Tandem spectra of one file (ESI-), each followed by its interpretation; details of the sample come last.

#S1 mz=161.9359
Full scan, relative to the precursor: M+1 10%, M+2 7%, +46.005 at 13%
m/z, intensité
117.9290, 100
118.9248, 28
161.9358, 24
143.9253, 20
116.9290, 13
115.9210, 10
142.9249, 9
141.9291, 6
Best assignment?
Likely inorganic or metal-containing ion. Confidence 0.80. It comes off at 3.0 min. CE 40.

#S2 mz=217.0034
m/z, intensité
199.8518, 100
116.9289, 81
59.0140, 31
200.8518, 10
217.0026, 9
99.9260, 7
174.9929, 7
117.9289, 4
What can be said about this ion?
Likely inorganic or metal-containing ion. Confidence 0.80. The spectrum may be mixed. It comes off at 3.7 min. CE 40.

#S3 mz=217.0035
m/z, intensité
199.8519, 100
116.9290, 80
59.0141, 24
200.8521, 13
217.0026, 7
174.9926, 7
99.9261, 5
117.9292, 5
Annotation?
Likely inorganic or metal-containing ion. Confidence 0.80. The spectrum may be mixed. It comes off at 4.2 min. CE 40.

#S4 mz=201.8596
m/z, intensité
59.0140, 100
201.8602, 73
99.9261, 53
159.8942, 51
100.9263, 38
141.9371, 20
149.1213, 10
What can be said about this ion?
Likely inorganic or metal-containing ion. Confidence 0.80. The spectrum may be mixed. It comes off at 4.7 min. CE 40.

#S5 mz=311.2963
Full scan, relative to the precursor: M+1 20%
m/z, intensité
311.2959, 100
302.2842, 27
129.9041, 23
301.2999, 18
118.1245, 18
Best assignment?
Composition C20H39O2-; not identified further. It comes off at 4.9 min. CE 40.

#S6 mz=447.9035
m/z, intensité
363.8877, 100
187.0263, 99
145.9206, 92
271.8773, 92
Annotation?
Likely inorganic or metal-containing ion. Confidence 0.65. It comes off at 5.6 min. CE 40.

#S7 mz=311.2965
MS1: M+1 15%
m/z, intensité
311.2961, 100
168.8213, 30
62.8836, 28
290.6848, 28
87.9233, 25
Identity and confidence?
Composition C20H39O2-; not identified further. Much of the strong signal is not assigned to this ion. It comes off at 6.0 min. CE 40.

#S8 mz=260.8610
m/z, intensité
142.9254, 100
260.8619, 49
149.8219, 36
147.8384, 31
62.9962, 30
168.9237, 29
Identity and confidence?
Likely inorganic or metal-containing ion. Confidence 0.65. The spectrum may be mixed. It comes off at 6.7 min. CE 40.

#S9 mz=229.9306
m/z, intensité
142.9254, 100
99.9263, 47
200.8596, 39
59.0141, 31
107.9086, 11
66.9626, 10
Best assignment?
Likely inorganic or metal-containing ion. Confidence 0.80. The spectrum may be mixed. It comes off at 6.8 min. CE 40.

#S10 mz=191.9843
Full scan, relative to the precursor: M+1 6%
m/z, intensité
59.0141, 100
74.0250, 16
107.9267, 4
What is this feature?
No formula scored well. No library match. It comes off at 6.9 min. CE 40.

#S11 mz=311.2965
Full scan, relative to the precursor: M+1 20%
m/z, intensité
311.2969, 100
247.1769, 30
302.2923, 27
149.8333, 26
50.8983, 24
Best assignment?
Composition C20H39O2-; not identified further. Much of the strong signal is not assigned to this ion. It comes off at 7.2 min. CE 40.

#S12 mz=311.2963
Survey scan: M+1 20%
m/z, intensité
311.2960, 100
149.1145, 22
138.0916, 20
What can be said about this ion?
Ion formula probably C20H39O2-. A better scan would help confirm this. It comes off at 8.3 min. CE 40.

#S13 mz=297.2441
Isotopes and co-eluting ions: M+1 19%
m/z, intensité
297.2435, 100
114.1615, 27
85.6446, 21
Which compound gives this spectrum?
Ion formula probably C18H33O3-. A better scan would help confirm this. It comes off at 8.5 min. CE 40.

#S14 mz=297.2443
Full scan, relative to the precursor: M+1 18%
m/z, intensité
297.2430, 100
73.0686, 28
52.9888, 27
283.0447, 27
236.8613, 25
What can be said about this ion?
Composition C18H33O3-; not identified further. It comes off at 9.3 min. CE 40.

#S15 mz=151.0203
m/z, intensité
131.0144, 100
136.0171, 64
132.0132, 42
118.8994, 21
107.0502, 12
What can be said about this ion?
Losses from the precursor: HF to 131.0144. No formula scored well. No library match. It comes off at 9.4 min. CE 40.

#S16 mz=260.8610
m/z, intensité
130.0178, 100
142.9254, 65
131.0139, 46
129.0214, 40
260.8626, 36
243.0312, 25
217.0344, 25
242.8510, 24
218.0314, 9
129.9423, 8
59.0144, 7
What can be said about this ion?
No formula scored well. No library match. The spectrum may be mixed. It comes off at 9.5 min. CE 40.

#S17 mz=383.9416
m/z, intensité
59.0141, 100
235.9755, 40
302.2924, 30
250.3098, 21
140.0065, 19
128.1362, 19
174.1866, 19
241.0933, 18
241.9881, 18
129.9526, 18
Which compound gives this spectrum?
No formula scored well. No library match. It comes off at 9.8 min. CE 40.

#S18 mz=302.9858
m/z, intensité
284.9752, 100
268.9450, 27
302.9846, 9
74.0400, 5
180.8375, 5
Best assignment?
Likely inorganic or metal-containing ion. Confidence 0.65. It comes off at 10.8 min. CE 40.

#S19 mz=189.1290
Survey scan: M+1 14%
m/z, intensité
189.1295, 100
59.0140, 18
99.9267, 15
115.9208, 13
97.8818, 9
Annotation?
Ion formula probably C13H17O-. It comes off at 11.5 min. CE 40.

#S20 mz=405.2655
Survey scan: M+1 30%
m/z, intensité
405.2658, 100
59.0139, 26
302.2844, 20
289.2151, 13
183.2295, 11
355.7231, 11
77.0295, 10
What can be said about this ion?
Ion formula probably C24H37O5-. It comes off at 11.8 min. CE 40.

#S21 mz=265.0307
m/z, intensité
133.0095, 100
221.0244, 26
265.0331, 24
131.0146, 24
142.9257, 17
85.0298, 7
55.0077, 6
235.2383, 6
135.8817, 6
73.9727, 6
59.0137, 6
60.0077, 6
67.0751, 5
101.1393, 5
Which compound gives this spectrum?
No formula scored well. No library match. The spectrum may be mixed. It comes off at 12.1 min. CE 40.

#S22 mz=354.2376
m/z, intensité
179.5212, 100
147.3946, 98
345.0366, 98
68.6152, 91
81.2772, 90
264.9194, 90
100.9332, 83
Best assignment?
Ion formula probably C20H33O5-. What was isolated is the M+1 isotope of that ion. It comes off at 12.2 min. CE 40.

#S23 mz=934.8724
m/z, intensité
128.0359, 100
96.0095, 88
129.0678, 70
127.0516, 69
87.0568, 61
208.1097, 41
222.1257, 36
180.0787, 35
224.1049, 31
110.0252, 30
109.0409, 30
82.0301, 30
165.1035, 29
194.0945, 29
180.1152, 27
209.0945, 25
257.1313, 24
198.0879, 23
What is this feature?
No formula scored well. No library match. The spectrum may be mixed. It comes off at 12.3 min. CE 40.

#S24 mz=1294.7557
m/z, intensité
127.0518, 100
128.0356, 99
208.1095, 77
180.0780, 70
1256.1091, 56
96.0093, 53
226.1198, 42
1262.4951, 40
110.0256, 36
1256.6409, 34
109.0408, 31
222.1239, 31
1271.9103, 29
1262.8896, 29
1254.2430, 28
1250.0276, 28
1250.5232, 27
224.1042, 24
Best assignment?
No formula scored well. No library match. The spectrum may be mixed. It comes off at 12.4 min. CE 40.

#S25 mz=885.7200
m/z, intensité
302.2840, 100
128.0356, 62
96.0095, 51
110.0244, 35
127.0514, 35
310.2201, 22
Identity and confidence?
No formula scored well. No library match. The spectrum may be mixed. It comes off at 12.4 min. CE 40.

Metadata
Acquired on: Thermo Q Exactive HF hybrid Orbitrap
Run type: pooled QC
Run details: chromatography: Reversed phase; Thermo Hypersil GOLD aQ (100 x 2.1mm,1.9um); material: Brain cortex
Title: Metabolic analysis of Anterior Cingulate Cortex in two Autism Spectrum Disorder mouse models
